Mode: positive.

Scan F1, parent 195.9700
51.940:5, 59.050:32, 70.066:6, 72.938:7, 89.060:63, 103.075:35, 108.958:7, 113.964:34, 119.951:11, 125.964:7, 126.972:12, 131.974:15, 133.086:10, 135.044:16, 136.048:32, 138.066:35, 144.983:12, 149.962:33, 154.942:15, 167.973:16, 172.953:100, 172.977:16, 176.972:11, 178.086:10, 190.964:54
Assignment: Unknown. Retention time: 1.6 min.

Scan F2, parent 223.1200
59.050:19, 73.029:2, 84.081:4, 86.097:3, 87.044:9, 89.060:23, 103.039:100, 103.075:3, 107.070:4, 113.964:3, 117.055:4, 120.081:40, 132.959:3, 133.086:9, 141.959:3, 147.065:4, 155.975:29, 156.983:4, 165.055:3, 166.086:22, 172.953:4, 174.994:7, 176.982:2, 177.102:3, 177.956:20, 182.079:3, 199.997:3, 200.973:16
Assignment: Fragments with one fitting formula: 120.081 C8H10N+, 89.060 C4H9O2+, 87.044 C4H7O2+, 59.050 C3H7O+. Retention time: 0.8 min.

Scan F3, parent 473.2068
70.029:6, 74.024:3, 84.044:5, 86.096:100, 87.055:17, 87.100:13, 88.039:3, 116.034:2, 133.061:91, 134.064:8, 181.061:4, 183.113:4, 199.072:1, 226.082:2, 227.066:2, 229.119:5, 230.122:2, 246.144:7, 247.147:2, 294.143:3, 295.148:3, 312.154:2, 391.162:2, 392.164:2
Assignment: Fragments with one fitting formula: 87.055 C3H7N2O+, 86.096 C5H12N+, 70.029 C3H4NO+. Retention time: 0.9 min.

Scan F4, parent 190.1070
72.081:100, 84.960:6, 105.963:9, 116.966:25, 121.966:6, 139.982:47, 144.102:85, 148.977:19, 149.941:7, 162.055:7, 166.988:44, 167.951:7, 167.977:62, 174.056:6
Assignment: Ion formula C8H16NO4+; adduct and structure open. Some main peaks are unassigned, so the spectrum may be mixed. Retention time: 1.3 min.

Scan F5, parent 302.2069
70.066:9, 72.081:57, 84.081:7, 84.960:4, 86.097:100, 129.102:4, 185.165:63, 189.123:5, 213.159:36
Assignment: [M+H]+ of C14H27N3O4; a weak lead is Ile-Val-Ala, CCC(C)C(N)C(=O)NC(C(=O)NC(C)C(=O)O)C(C)C or something close to it. Likely class: Polypeptides. Retention time: 0.8 min.
Peak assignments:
  70.066 C4H8N+
  72.081 C4H10N+
  84.081 C5H10N+
  86.097 C5H12N+
  129.102 C6H13N2O+
  185.165 C10H21N2O+
  189.123 C8H17N2O3+
  213.159 C11H21N2O2+ (C3H7NO2 lost)
Candidates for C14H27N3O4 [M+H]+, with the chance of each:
  Ile-Val-Ala, CCC(C)C(N)C(=O)NC(C(=O)NC(C)C(=O)O)C(C)C: 0.24
  Val-Ile-Ala, CCC(C)C(NC(=O)C(N)C(C)C)C(=O)NC(C)C(=O)O: 0.04
  Leu-Val-Ala, CC(C)CC(N)C(=O)NC(C(=O)NC(C)C(=O)O)C(C)C: 0.03
  none of these: 0.69

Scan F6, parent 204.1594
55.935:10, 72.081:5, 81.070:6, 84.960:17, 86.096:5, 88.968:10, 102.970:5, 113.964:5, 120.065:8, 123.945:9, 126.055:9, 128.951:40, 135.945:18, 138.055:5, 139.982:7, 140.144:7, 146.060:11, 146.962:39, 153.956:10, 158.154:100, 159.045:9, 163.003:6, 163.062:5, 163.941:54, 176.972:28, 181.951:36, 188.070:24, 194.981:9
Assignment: C10H22NO3+; most likely C10H21NO3 as [M+H]+. No structure assigned. Some main peaks are unassigned, so the spectrum may be mixed. Retention time: 1.1 min.

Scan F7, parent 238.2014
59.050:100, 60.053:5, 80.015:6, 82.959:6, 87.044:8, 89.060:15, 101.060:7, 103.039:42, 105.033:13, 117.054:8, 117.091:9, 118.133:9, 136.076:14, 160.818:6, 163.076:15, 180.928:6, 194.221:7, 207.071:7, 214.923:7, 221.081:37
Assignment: Fragments with one fitting formula: 118.133 C5H16N3+. Retention time: 1.9 min.

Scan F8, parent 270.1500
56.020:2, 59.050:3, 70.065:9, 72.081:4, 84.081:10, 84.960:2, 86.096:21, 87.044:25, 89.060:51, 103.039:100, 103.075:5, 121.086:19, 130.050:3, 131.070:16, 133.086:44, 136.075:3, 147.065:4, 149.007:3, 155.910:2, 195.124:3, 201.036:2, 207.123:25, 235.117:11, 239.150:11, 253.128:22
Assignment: Fragments with one fitting formula: 133.086 C6H13O3+, 103.075 C5H11O2+, 89.060 C4H9O2+, 87.044 C4H7O2+, 86.096 C5H12N+, 84.081 C5H10N+, 70.065 C4H8N+. Retention time: 0.7 min.

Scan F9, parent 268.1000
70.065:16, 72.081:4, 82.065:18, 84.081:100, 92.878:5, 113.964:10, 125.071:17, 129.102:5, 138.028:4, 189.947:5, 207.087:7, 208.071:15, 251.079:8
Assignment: Ion formula probably C13H18NO3S+. Retention time: 1.0 min.
Peak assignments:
  70.065 C4H8N+
  72.081 C4H10N+
  82.065 C5H8N+
  84.081 C5H10N+
  113.964 C3NO2S+

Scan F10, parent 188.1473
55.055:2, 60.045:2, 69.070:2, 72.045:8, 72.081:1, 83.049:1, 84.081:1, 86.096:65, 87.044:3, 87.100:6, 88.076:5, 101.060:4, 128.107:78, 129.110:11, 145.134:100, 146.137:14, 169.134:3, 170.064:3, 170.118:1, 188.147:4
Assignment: N-(5-acetamidopentyl)acetamide, CC(=O)NCCCCCNC(C)=O; C9H18N2O2, [M+H]+. No standard was run. Likely class: Carboxylic acids and derivatives. What was isolated is the M+1 isotope of that ion. Retention time: 0.7 min.

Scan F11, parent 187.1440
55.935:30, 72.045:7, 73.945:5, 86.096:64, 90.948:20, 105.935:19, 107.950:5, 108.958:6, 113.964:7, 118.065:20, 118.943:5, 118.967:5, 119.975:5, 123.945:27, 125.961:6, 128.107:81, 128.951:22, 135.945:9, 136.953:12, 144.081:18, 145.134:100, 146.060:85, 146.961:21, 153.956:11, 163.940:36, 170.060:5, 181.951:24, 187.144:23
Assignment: C9H19N2O2+; most likely C9H18N2O2 as [M+H]+. No structure assigned. Some main peaks are unassigned, so the spectrum may be mixed. Retention time: 0.8 min.

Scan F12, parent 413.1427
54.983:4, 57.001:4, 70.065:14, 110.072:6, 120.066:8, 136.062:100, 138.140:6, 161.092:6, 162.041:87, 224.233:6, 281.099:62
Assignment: Likely N6-Threonylcarbamoyladenosine, CC(O)C(NC(=O)Nc1ncnc2c1ncn2C1OC(CO)C(O)C1O)C(=O)O (C15H20N6O8, [M+H]+). Likely class: Purine nucleosides. Retention time: 1.9 min.
Peak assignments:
  70.065 C4H8N+
  110.072 C5H8N3+
  120.066 C4H10NO3+
  136.062 C5H6N5+ protonated adenine
  161.092 C6H13N2O3+
  162.041 C6H4N5O+
  281.099 C10H13N6O4+
Candidates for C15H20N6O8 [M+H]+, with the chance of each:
  N6-Threonylcarbamoyladenosine, CC(O)C(NC(=O)Nc1ncnc2c1ncn2C1OC(CO)C(O)C1O)C(=O)O: 0.75
  none of these: 0.25

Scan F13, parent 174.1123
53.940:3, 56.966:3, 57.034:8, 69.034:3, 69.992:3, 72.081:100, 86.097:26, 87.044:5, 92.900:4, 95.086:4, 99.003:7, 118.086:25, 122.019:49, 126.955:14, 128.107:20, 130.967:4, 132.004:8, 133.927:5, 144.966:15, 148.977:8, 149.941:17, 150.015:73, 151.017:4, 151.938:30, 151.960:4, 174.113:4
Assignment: C8H16NO3+; most likely C8H15NO3 as [M+H]+. No structure assigned. Retention time: 1.6 min.

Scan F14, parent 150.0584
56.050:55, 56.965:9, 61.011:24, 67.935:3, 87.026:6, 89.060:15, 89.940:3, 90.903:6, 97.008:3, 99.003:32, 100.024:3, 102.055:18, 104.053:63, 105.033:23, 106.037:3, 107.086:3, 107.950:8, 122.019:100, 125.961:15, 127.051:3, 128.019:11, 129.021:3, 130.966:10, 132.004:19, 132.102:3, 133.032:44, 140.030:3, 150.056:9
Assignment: Ion formula C5H12NO2S+; adduct and structure open. Likely class: Carboxylic acids and derivatives. Possibly formed in the source. Retention time: 0.9 min.
Peak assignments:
  56.050 C3H6N+ (C2H6O2S lost)
  61.011 C2H5S+ (C3H7NO2 lost)
  87.026 C4H7S+ (CH5NO2 lost)
  89.060 C4H9O2+ (CH3NS lost)
  102.055 C4H8NO2+ (CH4S lost)
  104.053 C4H10NS+ (CH2O2 lost)
  133.032 C5H9O2S+ (NH3 lost)

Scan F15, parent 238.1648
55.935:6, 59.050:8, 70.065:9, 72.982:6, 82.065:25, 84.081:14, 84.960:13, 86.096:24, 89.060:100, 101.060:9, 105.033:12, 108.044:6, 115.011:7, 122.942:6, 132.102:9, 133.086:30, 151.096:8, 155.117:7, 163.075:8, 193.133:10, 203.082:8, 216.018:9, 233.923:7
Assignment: Ion formula C10H24NO5+; adduct and structure open. Retention time: 0.9 min.
Peak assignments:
  59.050 C3H7O+
  70.065 C4H8N+
  82.065 C5H8N+
  84.081 C5H10N+
  86.096 C5H12N+
  89.060 C4H9O2+
  101.060 C5H9O2+
  105.033 C7H5O+
  108.044 C6H6NO+
  132.102 C6H14NO2+
  133.086 C6H13O3+
  151.096 C6H15O4+ (C4H9NO lost)
Candidates, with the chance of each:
  15-Crown-5, C1COCCOCCOCCOCCO1 as [M+NH4]+: 0.22
  2-[2-[2-[2-(2-aminoethoxy)ethoxy]ethoxy]ethoxy]ethanol, NCCOCCOCCOCCOCCO as [M+H]+: 0.04
  none of these: 0.74

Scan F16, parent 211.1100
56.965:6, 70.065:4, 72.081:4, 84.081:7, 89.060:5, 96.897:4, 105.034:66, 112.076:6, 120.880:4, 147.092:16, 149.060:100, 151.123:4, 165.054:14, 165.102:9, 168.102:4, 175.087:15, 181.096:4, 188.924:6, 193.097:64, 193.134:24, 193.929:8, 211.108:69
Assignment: Ion formula probably C10H15N2O3+. Retention time: 1.2 min.
Peak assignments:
  70.065 C4H8N+
  72.081 C4H10N+
  84.081 C5H10N+
  89.060 C4H9O2+
  105.034 C7H5O+
  112.076 C6H10NO+ (C4H5NO2 lost)
  147.092 C9H11N2+ (CH2O2 + H2O lost)
  149.060 C9H9O2+ (CH6N2O lost)
  165.054 C9H9O3+ (CH6N2 lost)
  165.102 C9H13N2O+ (CH2O2 lost)
  168.102 C9H14NO2+ (HNCO lost)
  175.087 C10H11N2O+ (2 H2O lost)
  193.097 C10H13N2O2+ (H2O lost)
  211.108 C10H15N2O3+ (precursor)

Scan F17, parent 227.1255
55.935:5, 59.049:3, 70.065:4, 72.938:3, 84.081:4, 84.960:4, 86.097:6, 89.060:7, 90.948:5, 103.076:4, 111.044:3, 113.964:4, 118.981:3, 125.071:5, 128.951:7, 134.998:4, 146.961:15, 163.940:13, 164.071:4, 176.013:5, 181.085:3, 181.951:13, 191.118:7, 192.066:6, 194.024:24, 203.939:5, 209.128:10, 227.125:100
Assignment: Fragments with one fitting formula: 103.076 C5H11O2+, 89.060 C4H9O2+, 86.097 C5H12N+, 84.081 C5H10N+, 70.065 C4H8N+, 59.049 C3H7O+. Retention time: 1.0 min.

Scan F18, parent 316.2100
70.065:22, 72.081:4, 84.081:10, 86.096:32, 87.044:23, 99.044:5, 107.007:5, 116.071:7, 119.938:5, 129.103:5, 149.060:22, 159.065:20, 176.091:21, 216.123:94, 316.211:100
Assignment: C16H30NO5+; most likely C16H29NO5 as [M+H]+. No structure assigned. Retention time: 1.1 min.
Peak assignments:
  70.065 C4H8N+
  72.081 C4H10N+
  84.081 C5H10N+
  86.096 C5H12N+
  87.044 C4H7O2+
  99.044 C5H7O2+
  116.071 C5H10NO2+
  149.060 C9H9O2+
  159.065 C7H11O4+
  176.091 C7H14NO4+
  216.123 C10H18NO4+
  316.211 C16H30NO5+ (precursor)
Candidates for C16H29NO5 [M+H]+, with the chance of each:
  COC(=O)CCC(=O)OCCN1C(C)(C)CC(O)CC1(C)C: 0.50
  C=C(CC(=O)OC)OOCCN1C(C)(C)CC(O)CC1(C)C: 0.10
  none of these: 0.40

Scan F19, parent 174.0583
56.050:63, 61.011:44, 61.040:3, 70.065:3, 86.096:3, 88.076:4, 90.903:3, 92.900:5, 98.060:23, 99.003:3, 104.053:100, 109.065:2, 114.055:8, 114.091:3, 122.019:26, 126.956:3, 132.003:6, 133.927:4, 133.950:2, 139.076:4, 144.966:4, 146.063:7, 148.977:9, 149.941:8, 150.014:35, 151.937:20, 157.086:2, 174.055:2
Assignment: [M+H-H2O]+ of C7H13NO3S; a weak lead is N-acetyl-dl-methionine, CSCCC(NC(C)=O)C(=O)O or something close to it. Retention time: 0.9 min.
Peak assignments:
  56.050 C3H6N+
  61.011 C2H5S+
  98.060 C5H8NO+ (C2H4OS lost)
  104.053 C4H10NS+ (C3H2O2 lost)
  114.055 C5H8NO2+ (C2H4S lost)
  122.019 C7H6S+•
  146.063 C6H12NOS+ (CO lost)
Candidates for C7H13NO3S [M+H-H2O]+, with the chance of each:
  N-acetyl-dl-methionine, CSCCC(NC(C)=O)C(=O)O: 0.45
  none of these: 0.55

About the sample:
Organism: Homo sapiens
MS platform: Q Exactive
Sample metadata: material: saliva; extract: 80% methanol; time: 12:00 h
Data set: SEED - Saliva Dataset
